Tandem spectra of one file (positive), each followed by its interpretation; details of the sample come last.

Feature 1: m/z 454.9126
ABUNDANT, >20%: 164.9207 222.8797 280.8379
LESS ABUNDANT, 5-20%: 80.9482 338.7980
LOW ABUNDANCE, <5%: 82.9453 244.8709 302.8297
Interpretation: Likely inorganic or metal-containing ion. Eluted at 0.6 min.

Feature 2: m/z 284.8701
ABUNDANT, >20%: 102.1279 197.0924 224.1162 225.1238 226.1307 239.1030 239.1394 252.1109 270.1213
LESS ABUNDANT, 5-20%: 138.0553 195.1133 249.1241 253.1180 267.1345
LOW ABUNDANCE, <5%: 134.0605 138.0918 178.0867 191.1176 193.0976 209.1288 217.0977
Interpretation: No confident match or formula. Eluted at 0.6 min.

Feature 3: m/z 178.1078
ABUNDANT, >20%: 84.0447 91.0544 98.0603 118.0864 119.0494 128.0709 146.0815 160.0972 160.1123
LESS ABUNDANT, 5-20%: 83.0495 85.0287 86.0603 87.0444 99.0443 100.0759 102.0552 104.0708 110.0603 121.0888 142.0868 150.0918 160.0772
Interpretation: Ion C7H16NO4+, likely [M+H]+ of C7H15NO4; structure open. Class: Organooxygen compounds. Eluted at 0.7 min.
Peaks:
  m/z 83.0495 C5H7O+ (loss of C2H9NO3)
  m/z 84.0447 C4H6NO+ (loss of C3H10O3)
  m/z 85.0287 C4H5O2+ (loss of C3H11NO2)
  m/z 86.0603 C4H8NO+ (loss of C3H8O3)
  m/z 87.0444 C4H7O2+ (loss of C3H9NO2)
  m/z 98.0603 C5H8NO+ (loss of C2H8O3)
  m/z 99.0443 C5H7O2+ (loss of C2H9NO2)
  m/z 100.0759 C5H10NO+ (loss of C2H6O3)
  m/z 102.0552 C4H8NO2+ (loss of C3H8O2)
  m/z 104.0708 C4H10NO2+ (loss of C3H6O2)
  m/z 110.0603 C6H8NO+ (loss of CH8O3)
  m/z 118.0864 C5H12NO2+ (loss of C2H4O2)
  m/z 128.0709 C6H10NO2+ (loss of CH6O2)
  m/z 142.0868 C7H12NO2+ (loss of 2 H2O)
  m/z 146.0815 C6H12NO3+ (loss of CH4O)
  m/z 160.0972 C7H14NO3+ (loss of H2O)

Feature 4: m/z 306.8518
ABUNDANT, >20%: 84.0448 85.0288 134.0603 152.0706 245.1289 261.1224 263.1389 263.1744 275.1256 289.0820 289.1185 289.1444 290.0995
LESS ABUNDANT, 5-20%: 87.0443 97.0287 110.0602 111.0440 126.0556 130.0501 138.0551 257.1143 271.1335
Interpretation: Fragments with one fitting formula: 97.0287 C5H5O2+, 87.0443 C4H7O2+, 85.0288 C4H5O2+, 84.0448 C4H6NO+. Possible markers: 84.0448 (glutamate or glutamine fragment). Eluted at 0.7 min.

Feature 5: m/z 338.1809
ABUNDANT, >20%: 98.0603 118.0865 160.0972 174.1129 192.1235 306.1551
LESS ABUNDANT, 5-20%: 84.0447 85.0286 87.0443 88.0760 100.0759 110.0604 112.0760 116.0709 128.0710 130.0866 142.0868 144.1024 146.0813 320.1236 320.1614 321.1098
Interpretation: Ion C14H28NO8+, likely [M+H]+ of C14H27NO8; structure open. Eluted at 0.7 min.
Peaks:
  m/z 84.0447 C4H6NO+
  m/z 85.0286 C4H5O2+
  m/z 87.0443 C4H7O2+
  m/z 88.0760 C4H10NO+
  m/z 98.0603 C5H8NO+
  m/z 100.0759 C5H10NO+
  m/z 110.0604 C6H8NO+
  m/z 112.0760 C6H10NO+
  m/z 116.0709 C5H10NO2+
  m/z 118.0865 C5H12NO2+
  m/z 128.0710 C6H10NO2+
  m/z 130.0866 C6H12NO2+
  m/z 142.0868 C7H12NO2+
  m/z 144.1024 C7H14NO2+
  m/z 146.0813 C6H12NO3+
  m/z 160.0972 C7H14NO3+
  m/z 174.1129 C8H16NO3+
  m/z 192.1235 C8H18NO4+
  m/z 306.1551 C13H24NO7+ (loss of CH4O)

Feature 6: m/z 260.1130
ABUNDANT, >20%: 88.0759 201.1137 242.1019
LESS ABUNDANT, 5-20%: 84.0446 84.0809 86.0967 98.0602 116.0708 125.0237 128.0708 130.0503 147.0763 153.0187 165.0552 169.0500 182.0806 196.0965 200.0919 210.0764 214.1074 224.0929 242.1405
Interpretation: Neutral losses: H2O to 242.1019, CH2O2 to 214.1074, C2H4O2 to 200.0919, CH2O2 + H2O to 196.0965. Fragments with one fitting formula: 169.0500 C8H9O4+, 130.0503 C5H8NO3+, 128.0708 C6H10NO2+, 125.0237 C6H5O3+, 116.0708 C5H10NO2+, 98.0602 C5H8NO+, 88.0759 C4H10NO+, 86.0967 C5H12N+, 84.0809 C5H10N+, 84.0446 C4H6NO+. Possible markers: 84.0446 (glutamate or glutamine fragment). Eluted at 0.9 min.

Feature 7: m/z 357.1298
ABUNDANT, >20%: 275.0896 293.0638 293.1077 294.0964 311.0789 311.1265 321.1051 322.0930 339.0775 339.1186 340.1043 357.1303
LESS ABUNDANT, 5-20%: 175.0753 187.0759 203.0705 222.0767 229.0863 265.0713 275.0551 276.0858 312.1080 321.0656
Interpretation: Best ion formula, uncertain: C15H21N2O8+. Eluted at 1.3 min.
Peaks:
  m/z 175.0753 C11H11O2+
  m/z 187.0759 C12H11O2+
  m/z 203.0705 C12H11O3+
  m/z 222.0767 C11H12NO4+
  m/z 229.0863 C14H13O3+
  m/z 265.0713 C13H13O6+ (loss of C2H8N2O2)
  m/z 275.0551 C14H11O6+ (loss of CH10N2O2)
  m/z 312.1080 C14H18NO7+ (loss of CH3NO)
  m/z 322.0930 C15H16NO7+ (loss of H2O + NH3)
  m/z 339.1186 C15H19N2O7+ (loss of H2O)
  m/z 340.1043 C15H18NO8+ (loss of NH3)
  m/z 357.1303 C15H21N2O8+ (precursor)

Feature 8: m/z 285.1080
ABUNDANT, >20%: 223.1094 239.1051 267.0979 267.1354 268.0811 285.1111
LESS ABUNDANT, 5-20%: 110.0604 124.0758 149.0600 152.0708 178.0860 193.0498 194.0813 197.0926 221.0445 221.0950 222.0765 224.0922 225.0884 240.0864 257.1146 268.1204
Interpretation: Ion C12H17N2O6+, likely [M+H]+ of C12H16N2O6; structure open. Eluted at 1.3 min.
Peaks:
  m/z 110.0604 C6H8NO+
  m/z 124.0758 C7H10NO+
  m/z 149.0600 C9H9O2+
  m/z 152.0708 C8H10NO2+
  m/z 178.0860 C10H12NO2+
  m/z 193.0498 C10H9O4+ (loss of C2H8N2O2)
  m/z 194.0813 C10H12NO3+ (loss of C2H5NO3)
  m/z 197.0926 C9H13N2O3+ (loss of C3H4O3)
  m/z 221.0445 C11H9O5+ (loss of CH8N2O)
  m/z 222.0765 C11H12NO4+ (loss of CH5NO2)
  m/z 224.0922 C11H14NO4+ (loss of CH3NO2)
  m/z 240.0864 C11H14NO5+ (loss of CH3NO)
  m/z 257.1146 C11H17N2O5+ (loss of CO)
  m/z 267.0979 C12H15N2O5+ (loss of H2O)
  m/z 268.0811 C12H14NO6+ (loss of NH3)
  m/z 285.1111 C12H17N2O6+ (precursor)

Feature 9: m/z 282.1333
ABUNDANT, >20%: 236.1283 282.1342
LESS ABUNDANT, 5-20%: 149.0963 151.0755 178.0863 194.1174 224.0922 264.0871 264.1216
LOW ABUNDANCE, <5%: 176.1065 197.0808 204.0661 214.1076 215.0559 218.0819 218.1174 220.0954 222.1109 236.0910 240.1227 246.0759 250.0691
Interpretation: Ion C14H20NO5+, likely [M+H]+ of C14H19NO5; structure open. Eluted at 1.5 min.
Chance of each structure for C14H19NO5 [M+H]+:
  CC(=O)C=CC=C(C)C1CNC(C(=O)O)C1CC(=O)O (in silico), p=22%
  not listed, p=78%
Peaks:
  m/z 149.0963 C10H13O+
  m/z 151.0755 C9H11O2+
  m/z 176.1065 C11H14NO+
  m/z 178.0863 C10H12NO2+
  m/z 194.1174 C11H16NO2+ (loss of C3H4O3)
  m/z 197.0808 C10H13O4+ (loss of C4H7NO)
  m/z 204.0661 C11H10NO3+ (loss of C3H10O2)
  m/z 214.1076 C10H16NO4+ (loss of C4H4O)
  m/z 218.0819 C12H12NO3+ (loss of C2H8O2)
  m/z 218.1174 C13H16NO2+ (loss of CH2O2 + H2O)
  m/z 224.0922 C11H14NO4+ (loss of C3H6O)
  m/z 236.1283 C13H18NO3+ (loss of CH2O2)
  m/z 240.1227 C12H18NO4+ (loss of C2H2O)
  m/z 282.1342 C14H20NO5+ (precursor)

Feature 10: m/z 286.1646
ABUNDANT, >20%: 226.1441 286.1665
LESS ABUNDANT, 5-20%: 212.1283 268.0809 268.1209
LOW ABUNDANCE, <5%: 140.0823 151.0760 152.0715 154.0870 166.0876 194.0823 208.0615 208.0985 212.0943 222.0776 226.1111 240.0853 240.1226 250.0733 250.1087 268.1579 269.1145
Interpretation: Best ion formula, uncertain: C14H24NO5+. This ion alone may not settle the call. Eluted at 1.5 min.
Peaks:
  m/z 151.0760 C9H11O2+
  m/z 152.0715 C8H10NO2+
  m/z 212.1283 C11H18NO3+ (loss of C3H6O2)
  m/z 226.1441 C12H20NO3+ (loss of C2H4O2)
  m/z 240.1226 C12H18NO4+ (loss of C2H6O)
  m/z 286.1665 C14H24NO5+ (precursor)

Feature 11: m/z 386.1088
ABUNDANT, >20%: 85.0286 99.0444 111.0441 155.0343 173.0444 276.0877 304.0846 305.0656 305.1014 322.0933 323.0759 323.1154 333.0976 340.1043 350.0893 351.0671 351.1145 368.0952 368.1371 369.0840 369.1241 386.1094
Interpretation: Neutral losses: CH2O2 to 340.1043, CH2O2 + H2O to 322.0933. Fragments with one fitting formula: 155.0343 C7H7O4+, 111.0441 C6H7O2+, 99.0444 C5H7O2+, 85.0286 C4H5O2+. Eluted at 1.8 min.

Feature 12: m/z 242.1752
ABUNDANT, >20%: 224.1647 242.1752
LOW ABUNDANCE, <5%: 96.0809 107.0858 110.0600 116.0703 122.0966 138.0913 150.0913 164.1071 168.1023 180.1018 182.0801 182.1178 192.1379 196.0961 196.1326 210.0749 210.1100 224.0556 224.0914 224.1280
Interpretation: Ion C13H24NO3+, likely [M+H]+ of C13H23NO3; structure open. Eluted at 2.3 min.
Peaks:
  m/z 96.0809 C6H10N+
  m/z 107.0858 C8H11+
  m/z 110.0600 C6H8NO+
  m/z 116.0703 C5H10NO2+
  m/z 122.0966 C8H12N+
  m/z 138.0913 C8H12NO+
  m/z 164.1071 C10H14NO+ (loss of C3H10O2)
  m/z 168.1023 C9H14NO2+ (loss of C4H10O)
  m/z 180.1018 C10H14NO2+ (loss of C3H10O)
  m/z 182.1178 C10H16NO2+ (loss of C3H8O)
  m/z 192.1379 C12H18NO+ (loss of CH6O2)
  m/z 196.1326 C11H18NO2+ (loss of C2H6O)
  m/z 224.1647 C13H22NO2+ (loss of H2O)
  m/z 242.1752 C13H24NO3+ (precursor)

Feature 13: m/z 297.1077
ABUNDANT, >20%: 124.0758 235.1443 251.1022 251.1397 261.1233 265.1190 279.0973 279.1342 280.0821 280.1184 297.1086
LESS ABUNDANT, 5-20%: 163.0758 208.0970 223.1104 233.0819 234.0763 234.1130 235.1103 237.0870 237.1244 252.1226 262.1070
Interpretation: Ion C13H17N2O6+, likely [M+H]+ of C13H16N2O6; structure open. Eluted at 2.5 min.

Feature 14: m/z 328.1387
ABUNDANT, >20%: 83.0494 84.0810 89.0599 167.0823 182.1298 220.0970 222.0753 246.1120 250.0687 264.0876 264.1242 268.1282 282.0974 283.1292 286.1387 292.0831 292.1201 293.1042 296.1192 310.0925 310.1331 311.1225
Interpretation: Neutral losses: C2H6O to 282.0974. Fragments with one fitting formula: 89.0599 C4H9O2+, 84.0810 C5H10N+, 83.0494 C5H7O+. Possible markers: 89.0599 (polyethylene glycol unit), 84.0810 (lysine or pipecolate immonium). Eluted at 2.5 min.

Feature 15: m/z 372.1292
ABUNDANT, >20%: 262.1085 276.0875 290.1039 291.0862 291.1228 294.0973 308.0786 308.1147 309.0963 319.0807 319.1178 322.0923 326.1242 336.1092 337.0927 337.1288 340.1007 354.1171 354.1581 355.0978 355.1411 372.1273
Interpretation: Ion formula C16H22NO9+; adduct and structure open. Eluted at 2.8 min.
Peaks:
  m/z 262.1085 C14H16NO4+
  m/z 276.0875 C14H14NO5+ (loss of C2H8O4)
  m/z 291.0862 C15H15O6+ (loss of CH7NO3)
  m/z 294.0973 C14H16NO6+ (loss of C2H6O3)
  m/z 322.0923 C15H16NO7+ (loss of CH6O2)
  m/z 326.1242 C15H20NO7+ (loss of CH2O2)
  m/z 336.1092 C16H18NO7+ (loss of 2 H2O)
  m/z 337.0927 C16H17O8+ (loss of H2O + NH3)
  m/z 372.1273 C16H22NO9+ (precursor)

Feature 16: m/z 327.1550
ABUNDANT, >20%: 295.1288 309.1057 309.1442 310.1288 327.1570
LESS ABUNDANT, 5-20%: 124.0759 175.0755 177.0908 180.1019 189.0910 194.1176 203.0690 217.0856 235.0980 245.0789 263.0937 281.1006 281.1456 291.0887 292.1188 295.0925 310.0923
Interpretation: Ion formula C15H23N2O6+; adduct and structure open. Eluted at 2.9 min.
Peaks:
  m/z 124.0759 C7H10NO+
  m/z 175.0755 C11H11O2+
  m/z 177.0908 C11H13O2+
  m/z 180.1019 C10H14NO2+
  m/z 189.0910 C12H13O2+
  m/z 194.1176 C11H16NO2+
  m/z 217.0856 C13H13O3+
  m/z 292.1188 C15H18NO5+ (loss of H2O + NH3)
  m/z 295.1288 C14H19N2O5+ (loss of CH4O)
  m/z 309.1442 C15H21N2O5+ (loss of H2O)
  m/z 310.1288 C15H20NO6+ (loss of NH3)
  m/z 327.1570 C15H23N2O6+ (precursor)

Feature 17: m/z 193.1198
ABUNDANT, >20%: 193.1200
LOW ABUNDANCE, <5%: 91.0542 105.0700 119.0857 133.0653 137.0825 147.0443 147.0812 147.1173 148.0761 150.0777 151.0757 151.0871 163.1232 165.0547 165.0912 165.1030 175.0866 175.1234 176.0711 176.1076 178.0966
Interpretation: Best ion formula, uncertain: C8H13N6+. The call may need more than this one scan. Eluted at 3.1 min.

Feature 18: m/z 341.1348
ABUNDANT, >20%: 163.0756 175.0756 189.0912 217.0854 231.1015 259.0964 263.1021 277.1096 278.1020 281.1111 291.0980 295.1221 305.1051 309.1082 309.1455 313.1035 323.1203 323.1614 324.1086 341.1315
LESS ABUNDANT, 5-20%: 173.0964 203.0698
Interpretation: Neutral losses: NH3 to 324.1086, C2H4 to 313.1035, CH4O to 309.1082. Eluted at 3.3 min.

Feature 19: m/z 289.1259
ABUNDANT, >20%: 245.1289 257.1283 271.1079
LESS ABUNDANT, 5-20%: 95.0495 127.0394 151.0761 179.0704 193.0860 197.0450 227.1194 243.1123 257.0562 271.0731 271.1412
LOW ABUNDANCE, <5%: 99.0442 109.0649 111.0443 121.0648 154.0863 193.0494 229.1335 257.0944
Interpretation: Fragments with one fitting formula: 95.0495 C6H7O+. Eluted at 3.5 min.

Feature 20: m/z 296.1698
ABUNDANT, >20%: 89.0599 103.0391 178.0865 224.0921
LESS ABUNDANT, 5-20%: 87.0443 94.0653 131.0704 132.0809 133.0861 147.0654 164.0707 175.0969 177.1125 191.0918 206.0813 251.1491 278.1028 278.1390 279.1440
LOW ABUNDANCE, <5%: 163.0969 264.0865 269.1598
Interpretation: Best ion formula, uncertain: C12H26NO7+. This scan alone may not settle the call. Eluted at 3.7 min.
Peaks:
  m/z 87.0443 C4H7O2+
  m/z 89.0599 C4H9O2+
  m/z 103.0391 C4H7O3+
  m/z 131.0704 C6H11O3+
  m/z 133.0861 C6H13O3+
  m/z 147.0654 C6H11O4+
  m/z 164.0707 C9H10NO2+
  m/z 175.0969 C8H15O4+
  m/z 177.1125 C8H17O4+
  m/z 178.0865 C10H12NO2+
  m/z 191.0918 C8H15O5+
  m/z 251.1491 C11H23O6+ (loss of CH3NO)
  m/z 269.1598 C11H25O7+ (loss of HCN)
  m/z 279.1440 C12H23O7+ (loss of NH3)

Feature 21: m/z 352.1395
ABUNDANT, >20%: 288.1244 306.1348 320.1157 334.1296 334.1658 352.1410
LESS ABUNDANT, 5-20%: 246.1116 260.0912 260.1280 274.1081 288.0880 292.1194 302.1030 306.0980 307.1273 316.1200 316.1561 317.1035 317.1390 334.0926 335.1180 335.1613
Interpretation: Ion C17H22NO7+, likely [M+H]+ of C17H21NO7; structure open. Eluted at 3.8 min.
Peaks:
  m/z 260.0912 C14H14NO4+ (loss of C3H8O3)
  m/z 260.1280 C15H18NO3+ (loss of C2H4O4)
  m/z 274.1081 C15H16NO4+ (loss of C2H6O3)
  m/z 288.0880 C15H14NO5+ (loss of C2H8O2)
  m/z 288.1244 C16H18NO4+ (loss of CH2O2 + H2O)
  m/z 292.1194 C15H18NO5+ (loss of C2H4O2)
  m/z 302.1030 C16H16NO5+ (loss of CH6O2)
  m/z 306.0980 C15H16NO6+ (loss of C2H6O)
  m/z 306.1348 C16H20NO5+ (loss of CH2O2)
  m/z 334.1296 C17H20NO6+ (loss of H2O)
  m/z 352.1410 C17H22NO7+ (precursor)

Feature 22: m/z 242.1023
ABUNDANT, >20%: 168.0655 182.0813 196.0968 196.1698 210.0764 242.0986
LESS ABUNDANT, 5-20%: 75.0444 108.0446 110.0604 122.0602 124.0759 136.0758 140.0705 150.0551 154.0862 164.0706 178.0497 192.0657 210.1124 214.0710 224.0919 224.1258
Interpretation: Ion C11H16NO5+, likely [M+H]+ of C11H15NO5; structure open. Eluted at 3.8 min.
Peaks:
  m/z 75.0444 C3H7O2+
  m/z 108.0446 C6H6NO+
  m/z 110.0604 C6H8NO+
  m/z 122.0602 C7H8NO+
  m/z 124.0759 C7H10NO+
  m/z 136.0758 C8H10NO+
  m/z 140.0705 C7H10NO2+
  m/z 150.0551 C8H8NO2+ (loss of C3H8O3)
  m/z 154.0862 C8H12NO2+ (loss of C3H4O3)
  m/z 164.0706 C9H10NO2+ (loss of C2H6O3)
  m/z 168.0655 C8H10NO3+ (loss of C3H6O2)
  m/z 178.0497 C9H8NO3+ (loss of C2H8O2)
  m/z 182.0813 C9H12NO3+ (loss of C2H4O2)
  m/z 192.0657 C10H10NO3+ (loss of CH6O2)
  m/z 196.0968 C10H14NO3+ (loss of CH2O2)
  m/z 210.0764 C10H12NO4+ (loss of CH4O)
  m/z 214.0710 C9H12NO5+ (loss of C2H4)
  m/z 224.0919 C11H14NO4+ (loss of H2O)

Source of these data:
Source given for the study: environmental samples
Mass spectrometer: Q-Exactive
Preparation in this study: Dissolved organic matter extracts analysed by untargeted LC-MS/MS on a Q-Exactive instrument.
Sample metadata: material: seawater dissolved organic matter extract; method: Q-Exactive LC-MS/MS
Study: DOM Scripps Pier - 02162016
